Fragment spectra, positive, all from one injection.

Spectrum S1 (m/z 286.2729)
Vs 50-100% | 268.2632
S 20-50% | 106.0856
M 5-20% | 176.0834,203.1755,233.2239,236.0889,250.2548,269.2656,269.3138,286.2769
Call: C17H36NO2+; most likely C17H35NO2 as [M+H]+. No structure assigned. Confidence 0.78. Eluted at 313 s.
Peaks: 286.2769 precursor | 268.2632 C17H34NO+ loss of H2O | 250.2548 C17H32N+ loss of 2 H2O | 233.2239 C17H29+ loss of 2 H2O + NH3 | 106.0856 C4H12NO2+

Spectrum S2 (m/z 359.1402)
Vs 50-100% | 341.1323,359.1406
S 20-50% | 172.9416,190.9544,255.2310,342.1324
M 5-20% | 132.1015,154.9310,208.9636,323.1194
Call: Precursor loses H2O to 341.1323, 2 H2O to 323.1194. Eluted at 324 s.

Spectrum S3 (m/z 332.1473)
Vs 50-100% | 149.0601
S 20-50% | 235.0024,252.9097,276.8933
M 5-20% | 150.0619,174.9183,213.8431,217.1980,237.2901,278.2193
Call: Ion formula probably C18H22NO5+. This scan alone may not settle the call. Much of the strong signal is not assigned to this ion. Eluted at 326 s.

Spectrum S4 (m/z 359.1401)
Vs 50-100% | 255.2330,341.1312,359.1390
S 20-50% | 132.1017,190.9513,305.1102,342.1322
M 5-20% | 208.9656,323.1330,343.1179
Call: Precursor loses H2O to 341.1312, 3 H2O to 305.1102. Eluted at 327 s.

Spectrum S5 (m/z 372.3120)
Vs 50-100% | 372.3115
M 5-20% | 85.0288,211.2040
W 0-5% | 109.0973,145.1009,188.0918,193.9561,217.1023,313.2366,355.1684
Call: Ion formula probably C21H42NO4+. Eluted at 333 s.

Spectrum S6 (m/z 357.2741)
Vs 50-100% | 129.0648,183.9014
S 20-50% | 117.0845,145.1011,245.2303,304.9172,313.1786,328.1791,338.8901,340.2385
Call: Composition C19H37N2O4+; not identified further. This scan alone may not settle the call. Much of the strong signal is not assigned to this ion. Eluted at 334 s.

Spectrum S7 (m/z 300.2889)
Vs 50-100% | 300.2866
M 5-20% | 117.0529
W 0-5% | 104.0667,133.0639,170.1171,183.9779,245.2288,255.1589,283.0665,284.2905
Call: Composition C18H38NO2+; not identified further. This scan alone may not settle the call. Eluted at 335 s.

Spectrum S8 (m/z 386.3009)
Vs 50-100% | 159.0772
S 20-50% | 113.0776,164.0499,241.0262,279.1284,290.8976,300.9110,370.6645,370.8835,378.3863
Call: Ion formula probably C20H40N3O4+. This scan alone may not settle the call. Much of the strong signal is not assigned to this ion. Eluted at 335 s.

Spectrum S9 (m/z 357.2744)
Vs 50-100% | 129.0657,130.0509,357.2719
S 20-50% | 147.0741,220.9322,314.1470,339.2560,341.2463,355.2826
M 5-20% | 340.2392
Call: [M+H]+ of C19H36N2O4; probably Gln-C14:0, CCCCCCCCCCCCCC(=O)NC(CCC(N)=O)C(=O)O or a near isomer. Much of the strong signal is not assigned to this ion. Eluted at 338 s.

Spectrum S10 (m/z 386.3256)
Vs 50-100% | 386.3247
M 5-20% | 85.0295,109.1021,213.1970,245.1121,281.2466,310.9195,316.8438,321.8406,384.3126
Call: Ion formula probably C22H44NO4+. This scan alone may not settle the call. Eluted at 338 s.

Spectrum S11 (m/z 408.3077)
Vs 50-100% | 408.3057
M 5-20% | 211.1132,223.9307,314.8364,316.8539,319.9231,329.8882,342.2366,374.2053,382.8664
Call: Ion formula probably C22H43NNaO4+. Another ion of the same compound would help confirm this. Eluted at 341 s.

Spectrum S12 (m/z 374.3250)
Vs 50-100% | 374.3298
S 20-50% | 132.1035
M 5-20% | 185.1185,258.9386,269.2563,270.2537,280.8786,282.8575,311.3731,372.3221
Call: Ion formula probably C21H44NO4+. This scan alone may not settle the call. Eluted at 341 s.

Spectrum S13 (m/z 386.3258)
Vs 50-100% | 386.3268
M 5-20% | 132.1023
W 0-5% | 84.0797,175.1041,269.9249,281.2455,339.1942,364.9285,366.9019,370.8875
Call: Ion formula probably C22H44NO4+. Eluted at 342 s.

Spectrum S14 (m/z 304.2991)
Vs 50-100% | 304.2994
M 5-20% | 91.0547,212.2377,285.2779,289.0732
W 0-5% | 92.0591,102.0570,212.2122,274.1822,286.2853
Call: Composition C21H38N+; not identified further. Eluted at 344 s.

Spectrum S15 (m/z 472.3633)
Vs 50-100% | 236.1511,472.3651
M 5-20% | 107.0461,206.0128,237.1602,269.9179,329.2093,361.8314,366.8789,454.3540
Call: Ion formula probably C26H50NO6+. Confidence 0.55. Eluted at 344 s.
Peaks: 472.3651 precursor | 454.3540 C26H48NO5+ loss of H2O | 236.1511 C10H22NO5+

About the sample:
Sample origin: Homo sapiens
Instrument: maXis
Extract: ethanol-water 1:1
Clinical group: healthy
Method: C18 reverse phase, ESI positive, maXis
Material: facial skin swab
Study: Shiseido skin samples
MassIVE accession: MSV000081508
